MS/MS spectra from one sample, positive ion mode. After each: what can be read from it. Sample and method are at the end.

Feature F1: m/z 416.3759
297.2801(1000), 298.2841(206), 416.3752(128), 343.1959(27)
C24H50NO4+; most likely C24H50NO4 as [M]+. No structure assigned. A better scan would help confirm this. Confidence 0.74. Retention 420 s.
Peaks: m/z 297.2801 C19H37O2+ | m/z 416.3752 C24H50NO4+ (precursor)

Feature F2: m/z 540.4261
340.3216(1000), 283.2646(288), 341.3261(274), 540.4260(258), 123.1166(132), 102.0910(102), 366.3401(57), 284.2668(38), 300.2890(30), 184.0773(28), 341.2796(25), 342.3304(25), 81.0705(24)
C31H58NO6+; most likely C31H57NO6 as [M+H]+. No structure assigned. Likely class: Fatty Acyls. Confidence 0.81. Retention 438 s.
Peaks: m/z 102.0910 C5H12NO+ | m/z 123.1166 C9H15+ | m/z 283.2646 C18H35O2+ | m/z 340.3216 C21H42NO2+ | m/z 540.4260 C31H58NO6+ (precursor)
Ranked candidates for C31H57NO6 [M+H]+: CCCCCCCCCCCCCCCC(=O)OCCN1C(C)(C)CC(OC(=O)CCC(=O)O)CC1(C)C (in silico) 23% | none of these 77%

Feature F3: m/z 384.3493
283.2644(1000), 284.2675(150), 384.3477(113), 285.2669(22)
Ion formula probably C23H46NO3+. Confidence 0.85. Retention 425 s.
Peaks: m/z 283.2644 C18H35O2+ | m/z 384.3477 C23H46NO3+ (precursor)

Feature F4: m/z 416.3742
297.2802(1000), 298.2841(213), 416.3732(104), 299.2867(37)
Ion formula probably C24H50NO4+. Confidence 0.75. Retention 424 s.
Peaks: m/z 297.2802 C19H37O2+ | m/z 416.3732 C24H50NO4+ (precursor)
Ranked candidates for C24H50NO4 [M]+: CCCCCCCCCCCCCCCCC(=O)OCC[N+](C)(CCO)CCO (in silico) 11% | none of these 89%

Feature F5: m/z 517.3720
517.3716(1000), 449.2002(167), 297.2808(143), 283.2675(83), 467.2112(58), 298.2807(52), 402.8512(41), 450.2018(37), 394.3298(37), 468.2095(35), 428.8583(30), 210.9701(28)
Ion formula probably C26H54NaO8+. Another ion of the same compound would help confirm this. Retention 435 s.

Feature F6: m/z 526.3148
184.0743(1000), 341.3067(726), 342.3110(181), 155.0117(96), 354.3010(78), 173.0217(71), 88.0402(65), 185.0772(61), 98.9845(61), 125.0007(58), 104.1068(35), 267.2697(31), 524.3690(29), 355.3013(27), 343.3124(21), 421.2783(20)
A weak lead: LPS 18:0, C24H48NO9P, [M+H]+. Confidence 0.58. Retention 417 s.
Peaks: m/z 88.0402 C3H6NO2+ | m/z 98.9845 H4O4P+ | m/z 125.0007 C2H6O4P+ | m/z 155.0117 C3H8O5P+ | m/z 173.0217 C3H10O6P+ | m/z 184.0743 C5H15NO4P+ | m/z 341.3067 C21H41O3+ | m/z 354.3010 C21H40NO3+

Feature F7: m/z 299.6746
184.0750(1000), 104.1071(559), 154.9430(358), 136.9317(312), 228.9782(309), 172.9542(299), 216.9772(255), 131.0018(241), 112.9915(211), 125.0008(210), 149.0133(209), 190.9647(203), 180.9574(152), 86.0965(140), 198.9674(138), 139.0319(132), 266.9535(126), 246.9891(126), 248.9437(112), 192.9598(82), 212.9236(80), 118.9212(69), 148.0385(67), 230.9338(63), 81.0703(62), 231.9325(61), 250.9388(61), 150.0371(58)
Low-mass fragments fit 86.0965 C5H12N+, 81.0703 C6H9+. Retention 423 s.

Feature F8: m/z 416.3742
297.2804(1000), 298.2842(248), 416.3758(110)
C24H50NO4+; most likely C24H50NO4 as [M]+. No structure assigned. Confidence 0.82. Retention 424 s.
Peaks: m/z 297.2804 C19H37O2+ | m/z 416.3758 C24H50NO4+ (precursor)
Ranked candidates for C24H50NO4 [M]+: CCCCCCCCCCCCCCCCC(=O)OCC[N+](C)(CCO)CCO (in silico) 13% | none of these 87%

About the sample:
Organism or sample type: Mus musculus
Instrument: impact
Preparation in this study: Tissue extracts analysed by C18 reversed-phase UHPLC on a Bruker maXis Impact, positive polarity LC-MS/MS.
Method: C18 RP-UHPLC positive maXis Impact
Material: cervix
